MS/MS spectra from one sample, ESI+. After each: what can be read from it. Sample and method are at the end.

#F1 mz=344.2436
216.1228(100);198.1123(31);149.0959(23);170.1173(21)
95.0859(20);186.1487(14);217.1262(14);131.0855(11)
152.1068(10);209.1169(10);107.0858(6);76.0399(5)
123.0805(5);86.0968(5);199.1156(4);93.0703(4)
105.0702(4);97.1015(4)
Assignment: Likely formula C18H33NO5 ([M+H]+, ion C18H34NO5+). Class: Carboxylic acids and derivatives. Estimated probability 0.82. Elutes at 210 s.
Peak formulas, by exact mass: 76.0399 = C2H6NO2+; 86.0968 = C5H12N+; 95.0859 = C7H11+; 107.0858 = C8H11+; 123.0805 = C8H11O+; 131.0855 = C10H11+; 149.0959 = C10H13O+; 152.1068 = C9H14NO+; 170.1173 = C9H16NO2+; 186.1487 = C10H20NO2+; 198.1123 = C10H16NO3+; 216.1228 = C10H18NO4+

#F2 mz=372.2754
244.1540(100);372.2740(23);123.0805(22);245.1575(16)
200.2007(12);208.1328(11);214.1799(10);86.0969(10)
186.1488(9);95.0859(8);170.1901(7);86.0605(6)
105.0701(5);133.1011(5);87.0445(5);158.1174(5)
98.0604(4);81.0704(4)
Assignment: Low-mass fragments fit 170.1901 C11H24N+, 123.0805 C8H11O+, 105.0701 C8H9+, 95.0859 C7H11+, 86.0969 C5H12N+, 86.0605 C4H8NO+. Ranked ion formulas (unconfirmed): C20H38NO5+ 0.37. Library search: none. Elutes at 222 s.

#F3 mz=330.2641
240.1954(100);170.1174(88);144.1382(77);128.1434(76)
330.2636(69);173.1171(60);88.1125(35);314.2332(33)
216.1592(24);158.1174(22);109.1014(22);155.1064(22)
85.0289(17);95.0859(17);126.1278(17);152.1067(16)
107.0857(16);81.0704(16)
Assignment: Composition C18H36NO4+; not identified further. This scan alone may not settle the call. Estimated probability 0.92. Elutes at 209 s.
Peak formulas, by exact mass: 81.0704 = C6H9+; 85.0289 = C4H5O2+; 88.1125 = C5H14N+; 95.0859 = C7H11+; 107.0857 = C8H11+; 109.1014 = C8H13+; 126.1278 = C8H16N+; 128.1434 = C8H18N+; 144.1382 = C8H18NO+; 152.1067 = C9H14NO+; 155.1064 = C9H15O2+; 158.1174 = C8H16NO2+; 170.1174 = C9H16NO2+; 173.1171 = C9H17O3+; 216.1592 = C11H22NO3+; 240.1954 = C14H26NO2+ loss of C4H10O2; 314.2332 = C17H32NO4+ loss of CH4; 330.2636 = C18H36NO4+ (precursor)

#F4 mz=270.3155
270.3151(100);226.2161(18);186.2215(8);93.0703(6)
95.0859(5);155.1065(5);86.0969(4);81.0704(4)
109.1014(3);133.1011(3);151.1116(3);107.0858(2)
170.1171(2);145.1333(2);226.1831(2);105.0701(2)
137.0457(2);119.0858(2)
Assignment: Tentative composition C18H40N+. Elutes at 225 s.

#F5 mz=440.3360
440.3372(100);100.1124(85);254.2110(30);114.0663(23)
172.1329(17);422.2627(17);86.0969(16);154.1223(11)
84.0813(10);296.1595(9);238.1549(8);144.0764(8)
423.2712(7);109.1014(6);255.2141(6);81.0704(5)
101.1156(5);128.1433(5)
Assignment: Tentative composition C25H46NO5+. This spectrum alone may not be enough to confirm it. Estimated probability 0.57. Elutes at 230 s.
Peak formulas, by exact mass: 81.0704 = C6H9+; 109.1014 = C8H13+; 154.1223 = C9H16NO+; 172.1329 = C9H18NO2+; 254.2110 = C15H28NO2+; 440.3372 = C25H46NO5+ (precursor)

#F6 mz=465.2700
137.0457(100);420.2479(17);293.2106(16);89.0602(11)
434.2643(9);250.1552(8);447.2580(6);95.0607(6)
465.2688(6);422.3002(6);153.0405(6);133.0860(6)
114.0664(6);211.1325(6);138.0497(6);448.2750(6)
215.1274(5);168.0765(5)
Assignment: Low-mass fragments fit 168.0765 C7H10N3O2+, 114.0664 C4H8N3O+, 95.0607 C5H7N2+, 89.0602 C4H9O2+. Ranked ion formulas (unconfirmed): C23H37N4O6+ 0.44. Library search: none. Elutes at 219 s.

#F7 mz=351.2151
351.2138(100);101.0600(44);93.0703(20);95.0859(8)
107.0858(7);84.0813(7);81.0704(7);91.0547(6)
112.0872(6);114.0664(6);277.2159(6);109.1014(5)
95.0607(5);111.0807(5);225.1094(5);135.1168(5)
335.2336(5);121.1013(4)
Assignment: Mass differences fit C2H2O3 to 277.2159. Low-mass fragments fit 135.1168 C10H15+, 121.1013 C9H13+, 114.0664 C4H8N3O+, 111.0807 C7H11O+, 109.1014 C8H13+, 107.0858 C8H11+, 101.0600 C5H9O2+, 95.0859 C7H11+, 95.0607 C5H7N2+, 93.0703 C7H9+, 91.0547 C7H7+, 84.0813 C5H10N+, 81.0704 C6H9+. Ranked ion formulas (unconfirmed): C16H27N6O3+ 0.21. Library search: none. Elutes at 213 s.

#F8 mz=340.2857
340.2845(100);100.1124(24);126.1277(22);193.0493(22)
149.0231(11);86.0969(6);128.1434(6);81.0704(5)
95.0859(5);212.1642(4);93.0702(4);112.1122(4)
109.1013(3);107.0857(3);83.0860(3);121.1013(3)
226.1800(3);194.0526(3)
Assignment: Tentative composition C20H38NO3+. Estimated probability 0.69. Elutes at 230 s.
Peak formulas, by exact mass: 81.0704 = C6H9+; 83.0860 = C6H11+; 86.0969 = C5H12N+; 93.0702 = C7H9+; 95.0859 = C7H11+; 100.1124 = C6H14N+; 107.0857 = C8H11+; 109.1013 = C8H13+; 112.1122 = C7H14N+; 121.1013 = C9H13+; 126.1277 = C8H16N+; 128.1434 = C8H18N+; 212.1642 = C12H22NO2+; 226.1800 = C13H24NO2+; 340.2845 = C20H38NO3+ (precursor)

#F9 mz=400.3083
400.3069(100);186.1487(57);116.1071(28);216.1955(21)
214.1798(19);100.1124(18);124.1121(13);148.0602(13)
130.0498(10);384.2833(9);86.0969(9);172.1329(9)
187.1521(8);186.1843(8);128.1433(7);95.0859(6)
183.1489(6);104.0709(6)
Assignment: Low-mass fragments fit 130.0498 C5H8NO3+, 128.1433 C8H18N+, 124.1121 C8H14N+, 116.1071 C6H14NO+, 104.0709 C4H10NO2+, 100.1124 C6H14N+, 95.0859 C7H11+, 86.0969 C5H12N+. No confident formula. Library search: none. Elutes at 224 s.

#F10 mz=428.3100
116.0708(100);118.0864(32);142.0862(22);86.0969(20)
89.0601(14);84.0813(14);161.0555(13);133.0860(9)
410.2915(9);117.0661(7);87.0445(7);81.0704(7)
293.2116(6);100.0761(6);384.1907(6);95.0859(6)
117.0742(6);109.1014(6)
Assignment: Ranked ion formulas (unconfirmed): C22H42N3O5+ 0.59. If right, neutral C22H41N3O5, [M+H]+. Assuming C22H42N3O5+: assigned ions: 293.2116 C18H29O3+, 161.0555 C5H9N2O4+, 142.0862 C7H12NO2+, 118.0864 C5H12NO2+, 117.0661 C4H9N2O2+, 116.0708 C5H10NO2+, 109.1014 C8H13+, 100.0761 C5H10NO+, 95.0859 C7H11+, 87.0445 C4H7O2+, 86.0969 C5H12N+, 84.0813 C5H10N+, 81.0704 C6H9+. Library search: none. Elutes at 212 s.

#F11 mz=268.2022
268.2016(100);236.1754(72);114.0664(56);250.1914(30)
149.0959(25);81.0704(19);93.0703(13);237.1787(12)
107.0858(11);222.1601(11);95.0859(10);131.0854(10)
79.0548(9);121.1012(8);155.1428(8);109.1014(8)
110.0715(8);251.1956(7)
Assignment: Mass differences fit H2O to 250.1914, C2H6O to 222.1601. Ranked ion formulas (unconfirmed): C14H26N3O2+ 0.66. If right, neutral C14H25N3O2, [M+H]+. Assuming C14H26N3O2+: peaks explained: 250.1914 C14H24N3O+, 236.1754 C13H22N3O+, 222.1601 C12H20N3O+, 155.1428 C10H19O+, 149.0959 C10H13O+, 131.0854 C10H11+, 121.1012 C9H13+, 114.0664 C4H8N3O+, 110.0715 C5H8N3+, 109.1014 C8H13+, 107.0858 C8H11+, 95.0859 C7H11+, 93.0703 C7H9+, 81.0704 C6H9+, 79.0548 C6H7+. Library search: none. Elutes at 221 s.

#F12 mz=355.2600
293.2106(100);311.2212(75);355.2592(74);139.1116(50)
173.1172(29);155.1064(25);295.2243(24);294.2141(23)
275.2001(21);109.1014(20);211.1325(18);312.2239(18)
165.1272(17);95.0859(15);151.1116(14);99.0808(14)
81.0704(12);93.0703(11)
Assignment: Low-mass fragments fit 109.1014 C8H13+, 99.0808 C6H11O+, 95.0859 C7H11+, 93.0703 C7H9+, 81.0704 C6H9+. Ranked ion formulas (unconfirmed): C19H35N2O4+ 0.10. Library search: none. Elutes at 221 s.

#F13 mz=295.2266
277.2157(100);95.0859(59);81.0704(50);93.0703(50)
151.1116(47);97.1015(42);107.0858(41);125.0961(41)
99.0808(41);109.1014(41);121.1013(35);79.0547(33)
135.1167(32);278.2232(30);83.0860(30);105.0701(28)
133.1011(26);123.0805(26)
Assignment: Mass differences fit H2O to 277.2157. Low-mass fragments fit 135.1167 C10H15+, 121.1013 C9H13+, 109.1014 C8H13+, 107.0858 C8H11+, 105.0701 C8H9+, 99.0808 C6H11O+, 97.1015 C7H13+, 95.0859 C7H11+, 93.0703 C7H9+, 83.0860 C6H11+, 81.0704 C6H9+, 79.0547 C6H7+. No confident formula. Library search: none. Elutes at 220 s.

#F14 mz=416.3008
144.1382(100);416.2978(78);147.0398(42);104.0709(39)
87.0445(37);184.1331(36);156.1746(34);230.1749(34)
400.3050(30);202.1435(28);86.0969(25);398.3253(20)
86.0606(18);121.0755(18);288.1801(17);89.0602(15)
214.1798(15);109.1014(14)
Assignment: Low-mass fragments fit 156.1746 C10H22N+, 121.0755 C7H9N2+, 109.1014 C8H13+, 104.0709 C4H10NO2+, 89.0602 C4H9O2+, 87.0445 C4H7O2+, 86.0969 C5H12N+, 86.0606 C4H8NO+. No confident formula. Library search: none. Elutes at 216 s.

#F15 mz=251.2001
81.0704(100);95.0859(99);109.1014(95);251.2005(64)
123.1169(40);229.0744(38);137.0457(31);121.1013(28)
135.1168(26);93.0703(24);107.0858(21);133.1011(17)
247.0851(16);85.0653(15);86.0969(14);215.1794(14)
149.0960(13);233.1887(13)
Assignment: Mass differences fit 2 H2O to 215.1794. Low-mass fragments fit 135.1168 C10H15+, 123.1169 C9H15+, 121.1013 C9H13+, 109.1014 C8H13+, 107.0858 C8H11+, 95.0859 C7H11+, 93.0703 C7H9+, 86.0969 C5H12N+, 85.0653 C5H9O+, 81.0704 C6H9+. No confident formula. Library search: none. Elutes at 226 s.

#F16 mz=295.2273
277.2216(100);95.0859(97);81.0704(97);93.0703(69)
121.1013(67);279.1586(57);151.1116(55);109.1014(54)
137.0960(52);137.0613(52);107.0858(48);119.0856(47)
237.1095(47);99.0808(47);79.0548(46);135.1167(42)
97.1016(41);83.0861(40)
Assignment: Low-mass fragments fit 135.1167 C10H15+, 121.1013 C9H13+, 119.0856 C9H11+, 109.1014 C8H13+, 107.0858 C8H11+, 99.0808 C6H11O+, 97.1016 C7H13+, 95.0859 C7H11+, 93.0703 C7H9+, 83.0861 C6H11+, 81.0704 C6H9+, 79.0548 C6H7+. No confident formula. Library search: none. Elutes at 211 s.

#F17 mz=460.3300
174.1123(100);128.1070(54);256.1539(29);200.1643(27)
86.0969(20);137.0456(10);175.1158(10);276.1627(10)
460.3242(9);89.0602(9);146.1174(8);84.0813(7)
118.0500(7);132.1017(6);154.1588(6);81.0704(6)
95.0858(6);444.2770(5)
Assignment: Low-mass fragments fit 154.1588 C10H20N+, 118.0500 C4H8NO3+, 95.0858 C7H11+, 89.0602 C4H9O2+, 86.0969 C5H12N+, 84.0813 C5H10N+, 81.0704 C6H9+. No confident formula. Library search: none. Elutes at 227 s.

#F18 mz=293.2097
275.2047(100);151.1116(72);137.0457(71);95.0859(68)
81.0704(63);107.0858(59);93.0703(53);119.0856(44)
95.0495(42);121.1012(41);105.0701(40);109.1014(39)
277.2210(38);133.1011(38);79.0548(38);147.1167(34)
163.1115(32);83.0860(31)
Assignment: Composition C18H29O3+; not identified further. Class: Fatty Acyls. Estimated probability 1.00. Elutes at 214 s.
Peak formulas, by exact mass: 79.0548 = C6H7+; 81.0704 = C6H9+; 83.0860 = C6H11+; 93.0703 = C7H9+; 95.0495 = C6H7O+; 95.0859 = C7H11+; 105.0701 = C8H9+; 107.0858 = C8H11+; 109.1014 = C8H13+; 119.0856 = C9H11+; 121.1012 = C9H13+; 147.1167 = C11H15+; 151.1116 = C10H15O+; 163.1115 = C11H15O+

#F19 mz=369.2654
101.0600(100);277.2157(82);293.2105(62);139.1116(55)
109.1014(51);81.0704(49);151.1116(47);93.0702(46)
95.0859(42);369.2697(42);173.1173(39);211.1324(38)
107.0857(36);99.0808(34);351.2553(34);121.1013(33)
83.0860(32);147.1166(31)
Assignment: Mass differences fit H2O to 351.2553. Low-mass fragments fit 147.1166 C11H15+, 121.1013 C9H13+, 109.1014 C8H13+, 107.0857 C8H11+, 101.0600 C5H9O2+, 99.0808 C6H11O+, 95.0859 C7H11+, 93.0702 C7H9+, 83.0860 C6H11+, 81.0704 C6H9+. No confident formula. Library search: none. Elutes at 213 s.

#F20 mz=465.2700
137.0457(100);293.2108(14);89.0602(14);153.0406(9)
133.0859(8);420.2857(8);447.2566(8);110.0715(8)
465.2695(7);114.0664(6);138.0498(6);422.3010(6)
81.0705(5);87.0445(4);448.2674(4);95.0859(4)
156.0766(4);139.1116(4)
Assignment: Low-mass fragments fit 114.0664 C4H8N3O+, 110.0715 C5H8N3+, 89.0602 C4H9O2+, 81.0705 C6H9+. Ranked ion formulas (unconfirmed): C23H37N4O6+ 0.35. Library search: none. Elutes at 211 s.

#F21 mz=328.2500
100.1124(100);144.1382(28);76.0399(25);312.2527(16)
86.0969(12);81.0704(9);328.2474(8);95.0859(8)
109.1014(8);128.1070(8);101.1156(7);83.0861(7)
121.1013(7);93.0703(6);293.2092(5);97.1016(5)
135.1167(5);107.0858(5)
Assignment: Tentative composition C18H34NO4+. Estimated probability 0.72. Elutes at 217 s.
Peak formulas, by exact mass: 76.0399 = C2H6NO2+; 81.0704 = C6H9+; 83.0861 = C6H11+; 86.0969 = C5H12N+; 93.0703 = C7H9+; 95.0859 = C7H11+; 97.1016 = C7H13+; 100.1124 = C6H14N+; 107.0858 = C8H11+; 109.1014 = C8H13+; 121.1013 = C9H13+; 128.1070 = C7H14NO+; 135.1167 = C10H15+; 144.1382 = C8H18NO+; 328.2474 = C18H34NO4+ (precursor)

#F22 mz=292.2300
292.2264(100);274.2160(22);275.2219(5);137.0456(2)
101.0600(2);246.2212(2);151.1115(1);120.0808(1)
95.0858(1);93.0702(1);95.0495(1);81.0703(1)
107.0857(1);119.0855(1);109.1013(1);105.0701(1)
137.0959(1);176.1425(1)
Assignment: No confident formula. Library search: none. Elutes at 208 s.

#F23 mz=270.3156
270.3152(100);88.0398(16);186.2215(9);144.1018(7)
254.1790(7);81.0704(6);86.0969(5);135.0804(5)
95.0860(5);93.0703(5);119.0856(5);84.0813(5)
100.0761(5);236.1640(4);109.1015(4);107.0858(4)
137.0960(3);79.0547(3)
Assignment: Low-mass fragments fit 86.0969 C5H12N+. No confident formula. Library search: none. Elutes at 212 s.

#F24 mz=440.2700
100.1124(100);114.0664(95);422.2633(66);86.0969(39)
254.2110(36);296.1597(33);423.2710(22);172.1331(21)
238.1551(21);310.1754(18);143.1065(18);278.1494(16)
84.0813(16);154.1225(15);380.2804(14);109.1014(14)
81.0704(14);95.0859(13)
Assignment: Low-mass fragments fit 114.0664 C4H8N3O+, 109.1014 C8H13+, 100.1124 C6H14N+, 95.0859 C7H11+, 86.0969 C5H12N+, 84.0813 C5H10N+, 81.0704 C6H9+. Ranked ion formulas (unconfirmed): C17H38N5O8+ 0.12. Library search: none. Elutes at 228 s.

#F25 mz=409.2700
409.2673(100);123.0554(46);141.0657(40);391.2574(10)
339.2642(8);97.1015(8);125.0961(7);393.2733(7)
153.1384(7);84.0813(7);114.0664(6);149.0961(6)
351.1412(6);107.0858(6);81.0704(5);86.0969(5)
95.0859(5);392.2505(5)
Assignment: Ranked ion formulas (unconfirmed): C22H37N2O5+ 0.52. If right, neutral C22H36N2O5, [M+H]+. Assuming C22H37N2O5+: assigned ions: 339.2642 C19H35N2O3+, 153.1384 C9H17N2+, 149.0961 C10H13O+, 141.0657 C6H9N2O2+, 125.0961 C8H13O+, 123.0554 C6H7N2O+, 107.0858 C8H11+, 97.1015 C7H13+, 95.0859 C7H11+, 86.0969 C5H12N+, 84.0813 C5H10N+, 81.0704 C6H9+. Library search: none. Elutes at 222 s.

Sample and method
Sample origin: Homo sapiens
Mass spectrometer: Q Exactive
Preparation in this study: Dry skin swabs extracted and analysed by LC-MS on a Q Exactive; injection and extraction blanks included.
Sample: clinical group: post rupture; material: skin swab, left hip (dry swab); time: 18 days since placement
Dataset: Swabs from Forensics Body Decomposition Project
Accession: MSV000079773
